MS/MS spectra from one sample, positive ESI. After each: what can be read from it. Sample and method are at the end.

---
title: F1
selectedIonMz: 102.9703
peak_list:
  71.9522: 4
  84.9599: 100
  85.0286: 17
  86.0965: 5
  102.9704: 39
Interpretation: Precursor loses H2O to 84.9599. RT = 4.0 min

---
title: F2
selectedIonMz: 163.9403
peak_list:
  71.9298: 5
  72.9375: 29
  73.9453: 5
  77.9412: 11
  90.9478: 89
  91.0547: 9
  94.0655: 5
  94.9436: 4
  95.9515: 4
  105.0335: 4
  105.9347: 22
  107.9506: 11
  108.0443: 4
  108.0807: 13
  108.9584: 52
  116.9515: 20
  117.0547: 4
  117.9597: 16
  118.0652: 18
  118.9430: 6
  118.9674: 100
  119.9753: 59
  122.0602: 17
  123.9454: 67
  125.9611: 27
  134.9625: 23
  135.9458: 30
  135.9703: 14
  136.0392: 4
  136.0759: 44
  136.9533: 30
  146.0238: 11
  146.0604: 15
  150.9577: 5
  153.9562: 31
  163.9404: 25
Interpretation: Likely inorganic or metal-containing ion. RT = 4.1 min

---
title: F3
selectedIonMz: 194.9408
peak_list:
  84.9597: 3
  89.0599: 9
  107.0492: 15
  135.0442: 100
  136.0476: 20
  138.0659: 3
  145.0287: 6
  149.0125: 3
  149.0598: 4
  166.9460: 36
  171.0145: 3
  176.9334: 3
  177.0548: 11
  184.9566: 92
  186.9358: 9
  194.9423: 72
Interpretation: Precursor loses CO to 166.9460. RT = 4.0 min

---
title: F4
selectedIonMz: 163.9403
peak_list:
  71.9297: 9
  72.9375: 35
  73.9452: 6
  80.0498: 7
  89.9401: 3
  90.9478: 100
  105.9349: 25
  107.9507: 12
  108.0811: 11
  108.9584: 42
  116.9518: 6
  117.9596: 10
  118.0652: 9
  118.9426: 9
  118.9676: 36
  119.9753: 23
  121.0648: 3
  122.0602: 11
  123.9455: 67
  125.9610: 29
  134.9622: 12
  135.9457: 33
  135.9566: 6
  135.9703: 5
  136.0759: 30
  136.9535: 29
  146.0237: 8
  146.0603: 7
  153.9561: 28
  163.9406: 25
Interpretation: Likely inorganic or metal-containing ion. RT = 3.9 min

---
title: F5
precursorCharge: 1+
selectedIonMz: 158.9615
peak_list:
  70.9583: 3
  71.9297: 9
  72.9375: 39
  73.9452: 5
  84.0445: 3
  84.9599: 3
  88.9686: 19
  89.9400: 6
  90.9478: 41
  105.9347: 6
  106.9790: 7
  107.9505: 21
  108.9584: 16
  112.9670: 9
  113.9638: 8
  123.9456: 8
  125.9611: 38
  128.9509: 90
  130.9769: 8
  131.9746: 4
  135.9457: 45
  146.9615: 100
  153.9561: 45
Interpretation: Likely inorganic or metal-containing ion. RT = 4.0 min

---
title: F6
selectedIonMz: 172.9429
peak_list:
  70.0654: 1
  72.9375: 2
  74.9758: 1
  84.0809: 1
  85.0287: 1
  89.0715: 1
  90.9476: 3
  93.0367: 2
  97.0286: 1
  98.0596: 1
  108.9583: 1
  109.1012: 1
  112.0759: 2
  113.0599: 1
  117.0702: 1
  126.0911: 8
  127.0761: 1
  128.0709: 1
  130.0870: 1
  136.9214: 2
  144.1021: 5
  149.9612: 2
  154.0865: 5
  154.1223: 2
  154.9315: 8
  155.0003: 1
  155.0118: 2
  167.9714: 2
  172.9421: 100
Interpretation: Precursor loses H2O to 154.9315, 2 H2O to 136.9214. RT = 4.0 min

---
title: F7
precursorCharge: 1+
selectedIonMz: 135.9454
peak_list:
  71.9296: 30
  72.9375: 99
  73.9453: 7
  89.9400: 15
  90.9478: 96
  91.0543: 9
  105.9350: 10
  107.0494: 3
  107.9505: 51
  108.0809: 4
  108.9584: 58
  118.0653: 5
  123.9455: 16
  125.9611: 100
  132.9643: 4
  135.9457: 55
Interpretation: Likely inorganic or metal-containing ion. RT = 4.0 min

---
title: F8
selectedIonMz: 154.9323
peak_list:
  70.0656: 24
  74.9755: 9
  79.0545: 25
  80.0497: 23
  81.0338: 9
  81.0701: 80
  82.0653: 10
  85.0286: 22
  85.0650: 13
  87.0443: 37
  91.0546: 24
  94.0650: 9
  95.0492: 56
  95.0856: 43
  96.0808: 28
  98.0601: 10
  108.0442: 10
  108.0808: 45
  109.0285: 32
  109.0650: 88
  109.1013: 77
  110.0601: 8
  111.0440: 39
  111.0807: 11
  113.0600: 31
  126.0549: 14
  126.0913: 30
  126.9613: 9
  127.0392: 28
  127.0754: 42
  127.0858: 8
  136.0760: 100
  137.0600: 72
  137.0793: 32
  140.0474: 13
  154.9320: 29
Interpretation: No confident match or formula. RT = 3.9 min

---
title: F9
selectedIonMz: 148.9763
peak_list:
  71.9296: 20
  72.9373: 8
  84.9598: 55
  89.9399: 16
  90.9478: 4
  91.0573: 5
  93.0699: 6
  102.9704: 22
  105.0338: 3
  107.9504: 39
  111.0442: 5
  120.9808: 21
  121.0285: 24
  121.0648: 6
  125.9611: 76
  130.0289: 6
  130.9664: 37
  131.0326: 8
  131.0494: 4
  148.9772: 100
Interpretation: Probably not a sample metabolite as such: iron adduct ion, FeC2H7NO3+. RT = 4.0 min

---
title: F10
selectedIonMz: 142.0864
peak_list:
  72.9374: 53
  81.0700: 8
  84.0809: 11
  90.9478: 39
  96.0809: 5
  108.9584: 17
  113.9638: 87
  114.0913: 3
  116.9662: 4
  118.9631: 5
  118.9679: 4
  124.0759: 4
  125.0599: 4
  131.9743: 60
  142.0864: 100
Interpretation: Best ion formula, uncertain: C7H12NO2+. Much of the strong signal is not assigned to this ion. RT = 4.1 min

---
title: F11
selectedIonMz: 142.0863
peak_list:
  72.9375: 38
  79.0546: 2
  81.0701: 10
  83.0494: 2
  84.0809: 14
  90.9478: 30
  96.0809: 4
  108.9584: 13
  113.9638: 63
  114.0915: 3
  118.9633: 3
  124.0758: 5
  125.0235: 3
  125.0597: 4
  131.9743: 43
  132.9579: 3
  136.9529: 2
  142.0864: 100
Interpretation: Best ion formula, uncertain: C7H12NO2+. Much of the strong signal is not assigned to this ion. RT = 3.9 min

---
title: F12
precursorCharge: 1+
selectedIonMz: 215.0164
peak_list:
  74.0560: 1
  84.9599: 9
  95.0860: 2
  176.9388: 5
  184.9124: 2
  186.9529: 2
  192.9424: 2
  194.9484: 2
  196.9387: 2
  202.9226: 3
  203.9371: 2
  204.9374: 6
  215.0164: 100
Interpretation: Likely inorganic or metal-containing ion. RT = 4.0 min

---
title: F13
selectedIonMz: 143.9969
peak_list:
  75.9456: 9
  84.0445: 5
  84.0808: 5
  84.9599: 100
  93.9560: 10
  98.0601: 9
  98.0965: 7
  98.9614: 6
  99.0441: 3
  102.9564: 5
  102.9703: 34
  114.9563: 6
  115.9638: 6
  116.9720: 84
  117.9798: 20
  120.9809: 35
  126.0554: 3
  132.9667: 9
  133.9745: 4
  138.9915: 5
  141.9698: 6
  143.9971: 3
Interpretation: Likely inorganic or metal-containing ion. RT = 4.1 min

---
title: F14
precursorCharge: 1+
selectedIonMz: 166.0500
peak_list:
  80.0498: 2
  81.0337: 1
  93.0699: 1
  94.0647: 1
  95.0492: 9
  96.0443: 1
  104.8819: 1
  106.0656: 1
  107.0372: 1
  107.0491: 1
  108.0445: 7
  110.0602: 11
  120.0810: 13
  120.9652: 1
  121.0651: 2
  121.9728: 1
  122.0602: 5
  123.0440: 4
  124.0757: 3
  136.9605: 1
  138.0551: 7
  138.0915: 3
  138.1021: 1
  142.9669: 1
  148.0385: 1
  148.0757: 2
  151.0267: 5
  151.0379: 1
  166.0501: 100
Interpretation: C8H8NO3+; most likely C8H7NO3 as [M+H]+. No structure assigned. RT = 4.0 min.
Ranked candidates for C8H7NO3 [M+H]+: Coixol, COc1ccc2nc(O)oc2c1 (0.45) | 5-methoxy-3H-1,3-benzoxazol-2-one, COc1ccc2oc(=O)[nH]c2c1 (0.11) | not listed (0.44)
Annotated peaks: 80.0498: C5H6N+ loss of C3H2O3 | 81.0337: C5H5O+ loss of C3H3NO2 | 94.0647: C6H8N+ loss of C2O3 | 95.0492: C6H7O+ loss of C2HNO2 | 107.0491: C7H7O+ loss of CHNO2 | 108.0445: C6H6NO+ loss of C2H2O2 | 110.0602: C6H8NO+ loss of C2O2 | 122.0602: C7H8NO+ loss of CO2 | 123.0440: C7H7O2+ loss of HNCO | 138.0551: C7H8NO2+ loss of CO | 148.0385: C8H6NO2+ loss of H2O | 151.0267: C7H5NO3+• | 166.0501: C8H8NO3+ precursor

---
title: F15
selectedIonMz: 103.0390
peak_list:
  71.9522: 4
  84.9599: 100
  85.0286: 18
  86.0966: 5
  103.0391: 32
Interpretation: C4H7O3+; most likely C4H6O3 as [M+H]+. No structure assigned. Much of the strong signal is not assigned to this ion. RT = 3.9 min

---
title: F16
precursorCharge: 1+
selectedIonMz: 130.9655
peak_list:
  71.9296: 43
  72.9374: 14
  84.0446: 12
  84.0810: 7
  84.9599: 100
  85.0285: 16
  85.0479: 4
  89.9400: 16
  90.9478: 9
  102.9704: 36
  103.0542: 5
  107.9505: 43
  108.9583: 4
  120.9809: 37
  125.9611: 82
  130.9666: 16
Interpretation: Likely inorganic or metal-containing ion. RT = 4.0 min

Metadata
MS platform: Q Exactive
Study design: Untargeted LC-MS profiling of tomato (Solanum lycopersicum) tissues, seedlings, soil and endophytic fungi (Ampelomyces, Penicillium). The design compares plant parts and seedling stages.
Run type: blank
Method: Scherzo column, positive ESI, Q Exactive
Study: Tomato Endophyte Positive Mode
Repository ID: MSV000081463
